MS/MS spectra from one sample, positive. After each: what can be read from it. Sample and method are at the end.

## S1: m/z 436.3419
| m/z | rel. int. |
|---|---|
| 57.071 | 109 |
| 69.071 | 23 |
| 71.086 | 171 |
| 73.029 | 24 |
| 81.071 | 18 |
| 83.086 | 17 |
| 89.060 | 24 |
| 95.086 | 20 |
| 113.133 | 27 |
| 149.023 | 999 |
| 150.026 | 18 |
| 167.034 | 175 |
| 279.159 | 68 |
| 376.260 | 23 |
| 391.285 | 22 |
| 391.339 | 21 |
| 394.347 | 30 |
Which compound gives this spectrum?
Ion C26H46NO4+, likely [M+NH4]+ of C26H42O4; structure open. Likely class: Benzene and substituted derivatives. Eluted at 495 s.
Candidates for C26H42O4 [M+NH4]+, with the chance of each: Dinonyl phthalate, CCCCCCCCCOC(=O)c1ccccc1C(=O)OCCCCCCCCC, p=0.11; Octyl decyl phthalate, CCCCCCCCCCOC(=O)c1ccccc1C(=O)OCCCCCCCC, p=0.05; 1-O-heptyl 2-O-undecyl benzene-1,2-dicarboxylate, CCCCCCCCCCCOC(=O)c1ccccc1C(=O)OCCCCCCC, p=0.04; bis(2-ethylheptyl) benzene-1,2-dicarboxylate, CCCCCC(CC)COC(=O)c1ccccc1C(=O)OCC(CC)CCCCC, p=0.03; something else, p=0.77
Peak formulas, by exact mass: 167.034: C8H7O4+; 149.023: C8H5O3+; 71.086: C5H11+; 57.071: C4H9+

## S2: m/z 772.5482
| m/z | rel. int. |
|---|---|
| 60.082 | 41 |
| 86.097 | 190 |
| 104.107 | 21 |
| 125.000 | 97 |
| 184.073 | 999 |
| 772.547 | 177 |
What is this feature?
Likely the lipid PC 34:3;O (C42H78NO9P, [M+H]+). Eluted at 496 s.
Peak formulas, by exact mass: 772.547: C42H79NO9P+ (precursor); 184.073: C5H15NO4P+; 125.000: C2H6O4P+; 86.097: C5H12N+; 60.082: C3H10N+

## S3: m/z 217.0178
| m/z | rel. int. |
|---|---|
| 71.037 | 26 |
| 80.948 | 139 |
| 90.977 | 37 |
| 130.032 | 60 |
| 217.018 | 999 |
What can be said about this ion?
Reads as inorganic or metal-containing ion. A better scan would help confirm this. Eluted at 497 s.

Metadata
Sample origin: Homo sapiens
Mass spectrometer: Q-Exactive MS
Study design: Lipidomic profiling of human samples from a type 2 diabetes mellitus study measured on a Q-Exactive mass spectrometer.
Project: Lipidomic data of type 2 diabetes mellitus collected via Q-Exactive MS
Tags: metabolomics
